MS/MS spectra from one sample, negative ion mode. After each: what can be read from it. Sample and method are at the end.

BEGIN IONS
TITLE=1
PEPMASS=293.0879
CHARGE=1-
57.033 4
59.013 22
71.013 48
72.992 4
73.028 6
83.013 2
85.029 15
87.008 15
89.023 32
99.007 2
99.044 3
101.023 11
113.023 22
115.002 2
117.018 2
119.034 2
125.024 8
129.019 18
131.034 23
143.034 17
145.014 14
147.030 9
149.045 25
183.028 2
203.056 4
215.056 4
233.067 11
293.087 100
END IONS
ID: Ion formula probably C11H17O9-. This spectrum alone may not be enough to confirm it. RT 573 s.

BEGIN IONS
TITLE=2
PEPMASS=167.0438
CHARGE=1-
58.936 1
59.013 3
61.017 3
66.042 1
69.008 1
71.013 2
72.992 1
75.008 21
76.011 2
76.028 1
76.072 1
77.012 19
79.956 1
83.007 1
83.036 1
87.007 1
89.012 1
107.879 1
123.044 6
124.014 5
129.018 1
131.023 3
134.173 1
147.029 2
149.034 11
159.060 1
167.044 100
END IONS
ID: Neutral losses: H2O to 149.034, 2 H2O to 131.023. RT 587 s.

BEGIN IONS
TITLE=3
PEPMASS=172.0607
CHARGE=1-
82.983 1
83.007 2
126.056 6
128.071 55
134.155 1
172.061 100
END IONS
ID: Composition C7H10NO4-; not identified further. Class: Carboxylic acids and derivatives. This scan alone may not settle the call. (p = 0.96). RT 600 s.
Peaks:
- 126.056: C6H8NO2- loss of CH2O2
- 128.071: C6H10NO2- loss of CO2
- 172.061: C7H10NO4- precursor

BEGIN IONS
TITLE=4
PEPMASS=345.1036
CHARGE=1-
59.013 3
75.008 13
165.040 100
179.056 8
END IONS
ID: Neutral losses: C6H12O6 to 165.040. Candidate ion formulas, none certain: C12H17N4O8- (95% of fragment height). RT 602 s.

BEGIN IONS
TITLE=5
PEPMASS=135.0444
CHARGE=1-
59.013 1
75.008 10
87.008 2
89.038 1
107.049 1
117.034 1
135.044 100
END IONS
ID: Neutral losses: CO to 107.049, CH2O2 to 89.038. RT 608 s.

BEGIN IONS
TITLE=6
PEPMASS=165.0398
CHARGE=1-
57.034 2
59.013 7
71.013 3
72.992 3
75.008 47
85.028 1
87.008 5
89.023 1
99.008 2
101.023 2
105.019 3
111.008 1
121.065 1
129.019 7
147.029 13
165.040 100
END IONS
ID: Composition C5H9O6-; not identified further. This scan alone may not settle the call. RT 624 s.

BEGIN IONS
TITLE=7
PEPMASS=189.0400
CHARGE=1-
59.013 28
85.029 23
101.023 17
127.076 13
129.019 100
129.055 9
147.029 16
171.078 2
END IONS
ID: Ion formula probably C7H9O6-. (p = 0.72). RT 637 s.
Peaks:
- 129.019: C5H5O4- loss of C2H4O2
- 147.029: C5H7O5- loss of C2H2O

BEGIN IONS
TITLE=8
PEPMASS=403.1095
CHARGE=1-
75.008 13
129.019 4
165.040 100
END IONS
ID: Candidate ion formulas, none certain: C14H19N4O10- (90% of fragment height). RT 640 s.

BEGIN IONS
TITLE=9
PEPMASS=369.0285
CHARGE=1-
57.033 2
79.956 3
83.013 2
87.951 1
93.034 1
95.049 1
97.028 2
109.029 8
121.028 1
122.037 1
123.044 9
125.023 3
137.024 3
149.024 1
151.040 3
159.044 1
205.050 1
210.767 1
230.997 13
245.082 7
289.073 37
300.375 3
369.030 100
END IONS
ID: Tentatively Catechin 3'-sulfate, O=S(=O)(O)Oc1cc(C2Oc3cc(O)cc(O)c3CC2O)ccc1O or a related isomer (C15H14O9S, [M-H]-). Class: Flavonoids. (p = 0.52). RT 640 s.
Peaks:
- 123.044: C7H7O2-
- 137.024: C7H5O3-
- 151.040: C8H7O3-
- 230.997: C8H7O6S-
- 245.082: C14H13O4-
- 289.073: C15H13O6- loss of SO3
- 369.030: C15H13O9S- precursor

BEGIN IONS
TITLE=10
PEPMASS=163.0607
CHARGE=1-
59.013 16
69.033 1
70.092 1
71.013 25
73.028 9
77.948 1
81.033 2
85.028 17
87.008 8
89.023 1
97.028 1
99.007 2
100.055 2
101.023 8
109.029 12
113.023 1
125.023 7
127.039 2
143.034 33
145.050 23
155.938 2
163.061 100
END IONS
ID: Composition C6H11O5-; not identified further. RT 647 s.

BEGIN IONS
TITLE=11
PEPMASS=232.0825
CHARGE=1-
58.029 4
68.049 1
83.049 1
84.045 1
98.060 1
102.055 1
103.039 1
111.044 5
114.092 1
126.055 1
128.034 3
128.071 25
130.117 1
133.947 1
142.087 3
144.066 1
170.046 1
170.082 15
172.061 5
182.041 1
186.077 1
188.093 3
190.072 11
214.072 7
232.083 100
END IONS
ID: Neutral losses: H2O to 214.072, C2H2O to 190.072, CO2 to 188.093, C2H4O2 to 172.061. RT 651 s.

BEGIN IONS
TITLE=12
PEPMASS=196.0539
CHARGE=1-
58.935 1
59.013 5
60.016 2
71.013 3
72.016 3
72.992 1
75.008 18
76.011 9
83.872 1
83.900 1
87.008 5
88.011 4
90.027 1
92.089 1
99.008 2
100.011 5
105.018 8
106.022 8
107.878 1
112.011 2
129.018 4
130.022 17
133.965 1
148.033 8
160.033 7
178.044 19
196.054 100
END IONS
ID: Neutral losses: H2O to 178.044, 2 H2O to 160.033. RT 654 s.

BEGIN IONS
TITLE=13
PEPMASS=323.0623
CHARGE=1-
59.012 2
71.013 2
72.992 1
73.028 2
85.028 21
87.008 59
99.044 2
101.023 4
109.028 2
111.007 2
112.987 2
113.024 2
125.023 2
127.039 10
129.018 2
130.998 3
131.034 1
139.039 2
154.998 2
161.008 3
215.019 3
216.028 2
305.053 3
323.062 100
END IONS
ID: Ion formula probably C11H15O11-. This spectrum alone may not be enough to confirm it. RT 667 s.

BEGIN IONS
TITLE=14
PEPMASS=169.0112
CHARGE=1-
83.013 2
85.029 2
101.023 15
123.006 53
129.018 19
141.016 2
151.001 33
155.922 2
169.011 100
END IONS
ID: Neutral losses: H2O to 151.001, CH2O2 to 123.006. RT 742 s.

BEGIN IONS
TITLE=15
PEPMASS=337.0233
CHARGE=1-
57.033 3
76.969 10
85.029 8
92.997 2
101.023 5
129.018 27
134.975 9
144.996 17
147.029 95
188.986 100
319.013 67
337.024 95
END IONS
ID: Neutral losses: H2O to 319.013. Small ions: 85.029 C4H5O2-. RT 748 s.

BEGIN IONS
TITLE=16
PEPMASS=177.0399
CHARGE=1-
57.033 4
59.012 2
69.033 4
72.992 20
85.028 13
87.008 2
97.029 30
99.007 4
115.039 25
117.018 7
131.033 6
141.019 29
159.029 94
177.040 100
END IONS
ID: Ion formula probably C6H9O6-. This spectrum alone may not be enough to confirm it. (p = 0.54). RT 753 s.
Peaks:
- 141.019: C6H5O4- loss of 2 H2O
- 159.029: C6H7O5- loss of H2O
- 177.040: C6H9O6- precursor

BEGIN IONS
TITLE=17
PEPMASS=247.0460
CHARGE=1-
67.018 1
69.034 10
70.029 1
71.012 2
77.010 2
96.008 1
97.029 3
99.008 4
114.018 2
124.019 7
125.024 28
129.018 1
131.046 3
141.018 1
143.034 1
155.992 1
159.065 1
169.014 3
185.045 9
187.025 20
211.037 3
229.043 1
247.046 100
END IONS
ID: Ion formula probably C9H11O8-. (p = 0.76). RT 782 s.
Peaks:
- 97.029: C5H5O2-
- 125.024: C6H5O3-
- 169.014: C7H5O5- loss of C2H6O3
- 185.045: C8H9O5- loss of CH2O3
- 187.025: C7H7O6- loss of C2H4O2
- 247.046: C9H11O8- precursor

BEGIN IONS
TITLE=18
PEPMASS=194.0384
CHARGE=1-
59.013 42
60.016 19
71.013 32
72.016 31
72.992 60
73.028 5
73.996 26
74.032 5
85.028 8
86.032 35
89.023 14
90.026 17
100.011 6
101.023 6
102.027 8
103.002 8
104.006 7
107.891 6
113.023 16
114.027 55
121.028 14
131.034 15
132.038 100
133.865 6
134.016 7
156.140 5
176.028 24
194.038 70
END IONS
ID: Neutral losses: H2O to 176.028. RT 798 s.

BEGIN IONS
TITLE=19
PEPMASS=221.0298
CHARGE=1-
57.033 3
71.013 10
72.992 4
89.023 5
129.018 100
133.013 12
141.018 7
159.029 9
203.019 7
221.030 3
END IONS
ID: Ion formula probably C7H9O8-. Another ion of the same compound would help confirm this. RT 900 s.

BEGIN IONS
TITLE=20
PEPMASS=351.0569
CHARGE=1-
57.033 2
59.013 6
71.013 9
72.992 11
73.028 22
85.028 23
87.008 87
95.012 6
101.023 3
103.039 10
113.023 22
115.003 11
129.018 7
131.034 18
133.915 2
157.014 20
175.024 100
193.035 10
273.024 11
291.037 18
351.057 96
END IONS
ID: Composition C12H15O12-; not identified further. Another ion of the same compound would help confirm this. RT 907 s.

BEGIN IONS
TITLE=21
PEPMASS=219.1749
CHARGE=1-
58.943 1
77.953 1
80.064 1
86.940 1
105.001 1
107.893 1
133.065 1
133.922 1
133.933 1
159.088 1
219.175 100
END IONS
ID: Ion formula probably C15H23O-. This scan alone may not settle the call. RT 913 s.

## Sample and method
Source: Homo sapiens
Mass spectrometer: Thermo Q Exactive HF hybrid Orbitrap
Sample: clinical group: peanut allergic; material: feces; time: infancy; allergic infant: Allergic infant; chromatography: HILIC; SeQuant ZIC-pHILIC (150 x 2.1 mm,5um)
Dataset: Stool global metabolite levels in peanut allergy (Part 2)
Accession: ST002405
